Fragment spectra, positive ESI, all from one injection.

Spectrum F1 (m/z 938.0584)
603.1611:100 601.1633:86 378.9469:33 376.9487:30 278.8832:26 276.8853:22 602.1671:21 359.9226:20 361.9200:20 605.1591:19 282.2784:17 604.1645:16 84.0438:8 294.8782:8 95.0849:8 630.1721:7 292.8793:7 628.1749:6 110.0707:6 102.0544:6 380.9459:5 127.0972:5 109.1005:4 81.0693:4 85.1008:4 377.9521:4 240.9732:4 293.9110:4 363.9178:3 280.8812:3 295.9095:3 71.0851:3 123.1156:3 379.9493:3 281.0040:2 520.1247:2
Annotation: Fragments with one fitting formula: 102.0544 C4H8NO2+, 95.0849 C7H11+, 84.0438 C4H6NO+. Formula: undetermined. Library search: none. Retention 16.0 min.

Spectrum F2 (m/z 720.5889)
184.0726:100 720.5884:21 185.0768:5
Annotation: Probably PC O-32:0, C40H82NO7P, as [M+H]+. (p = 0.72). Retention 16.9 min.

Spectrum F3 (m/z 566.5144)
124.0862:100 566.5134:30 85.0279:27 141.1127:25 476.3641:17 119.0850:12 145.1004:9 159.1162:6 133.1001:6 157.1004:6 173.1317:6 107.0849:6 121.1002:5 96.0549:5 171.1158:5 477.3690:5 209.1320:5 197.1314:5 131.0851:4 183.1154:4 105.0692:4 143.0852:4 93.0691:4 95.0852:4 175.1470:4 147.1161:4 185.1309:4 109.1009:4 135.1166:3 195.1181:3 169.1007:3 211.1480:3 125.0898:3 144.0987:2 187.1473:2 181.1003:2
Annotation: Fragments with one fitting formula: 159.1162 C12H15+, 157.1004 C12H13+, 145.1004 C11H13+, 119.0850 C9H11+, 85.0279 C4H5O2+. Formula: undetermined. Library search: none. Retention 17.0 min.

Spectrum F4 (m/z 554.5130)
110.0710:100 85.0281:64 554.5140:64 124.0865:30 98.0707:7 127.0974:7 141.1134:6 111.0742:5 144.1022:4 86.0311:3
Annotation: Ion formula probably C34H68NO4+. Likely class: Fatty Acyls. (p = 0.88). Retention 17.2 min.

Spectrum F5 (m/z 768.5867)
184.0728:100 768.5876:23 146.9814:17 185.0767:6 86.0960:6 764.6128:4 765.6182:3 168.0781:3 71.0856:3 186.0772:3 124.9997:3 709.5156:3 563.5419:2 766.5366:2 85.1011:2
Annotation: Composition C44H83NO7P+; not identified further. Likely class: Glycerophospholipids. (p = 0.96). Retention 17.6 min.

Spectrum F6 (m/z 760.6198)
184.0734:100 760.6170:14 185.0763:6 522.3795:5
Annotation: Probably PC O-35:1, C43H86NO7P, as [M+H]+. (p = 0.82). Retention 18.7 min.

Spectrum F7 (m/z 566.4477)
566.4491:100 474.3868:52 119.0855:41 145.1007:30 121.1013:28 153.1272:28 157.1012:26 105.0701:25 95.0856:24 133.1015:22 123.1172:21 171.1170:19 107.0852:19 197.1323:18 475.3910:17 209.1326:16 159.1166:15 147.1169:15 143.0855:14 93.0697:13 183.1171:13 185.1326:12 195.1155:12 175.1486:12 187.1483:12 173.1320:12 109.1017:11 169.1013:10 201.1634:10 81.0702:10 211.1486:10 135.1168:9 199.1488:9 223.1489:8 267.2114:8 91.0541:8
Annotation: Fragments with one fitting formula: 157.1012 C12H13+, 145.1007 C11H13+, 121.1013 C9H13+, 119.0855 C9H11+, 105.0701 C8H9+. Formula: undetermined. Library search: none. Retention 20.9 min.

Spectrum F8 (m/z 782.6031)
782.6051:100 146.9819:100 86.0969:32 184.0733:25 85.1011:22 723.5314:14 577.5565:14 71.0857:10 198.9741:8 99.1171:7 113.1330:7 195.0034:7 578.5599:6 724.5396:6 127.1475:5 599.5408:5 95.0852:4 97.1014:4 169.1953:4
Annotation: Neutral losses: C3H9N to 723.5314. Likely formula C43H86NO7P ([M+Na]+, ion C43H86NNaO7P+). Likely class: Glycerophospholipids. (p = 0.71). Retention 21.7 min.

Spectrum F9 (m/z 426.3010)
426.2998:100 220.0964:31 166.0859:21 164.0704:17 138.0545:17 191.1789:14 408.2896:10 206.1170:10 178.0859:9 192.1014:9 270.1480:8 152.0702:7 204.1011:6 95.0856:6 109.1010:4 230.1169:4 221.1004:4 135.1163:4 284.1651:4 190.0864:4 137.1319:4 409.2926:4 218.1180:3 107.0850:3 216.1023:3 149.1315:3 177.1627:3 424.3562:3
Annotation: Neutral losses: H2O to 408.2896. Fragment formulas: 220.0964 C12H14NO3+, 166.0859 C9H12NO2+. Likely formula C27H39NO3 ([M+H]+, ion C27H40NO3+). (p = 0.80). Retention 24.5 min.

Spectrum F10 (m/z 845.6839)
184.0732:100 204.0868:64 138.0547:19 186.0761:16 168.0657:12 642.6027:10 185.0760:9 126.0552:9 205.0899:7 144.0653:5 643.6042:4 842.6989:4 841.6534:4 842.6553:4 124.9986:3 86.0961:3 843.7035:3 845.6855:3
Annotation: Neutral losses: C8H13NO5 to 642.6027. Fragments with one fitting formula: 126.0552 C6H8NO2+. Formula: undetermined. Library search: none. Retention 24.7 min.

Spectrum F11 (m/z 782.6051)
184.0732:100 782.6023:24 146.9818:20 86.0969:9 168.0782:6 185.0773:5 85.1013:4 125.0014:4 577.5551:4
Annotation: Peaks explained: 184.0732 C5H15NO4P+, 168.0782 C5H15NO3P+, 86.0969 C5H12N+. Ion formula probably C45H85NO7P+. (p = 0.85). Retention 24.8 min.

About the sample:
Sample origin: Pseudoceratina (sponge)
Study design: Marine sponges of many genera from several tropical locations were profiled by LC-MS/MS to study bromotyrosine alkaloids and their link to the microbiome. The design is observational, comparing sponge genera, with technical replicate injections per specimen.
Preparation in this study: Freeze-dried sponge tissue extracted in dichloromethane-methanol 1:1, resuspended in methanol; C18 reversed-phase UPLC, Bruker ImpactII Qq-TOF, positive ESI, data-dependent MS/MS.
Setting: Solomon Islands
Material: frozen sponge tissue
Method: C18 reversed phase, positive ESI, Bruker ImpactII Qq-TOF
Extract: dichloromethane-methanol (1:1)
Dataset: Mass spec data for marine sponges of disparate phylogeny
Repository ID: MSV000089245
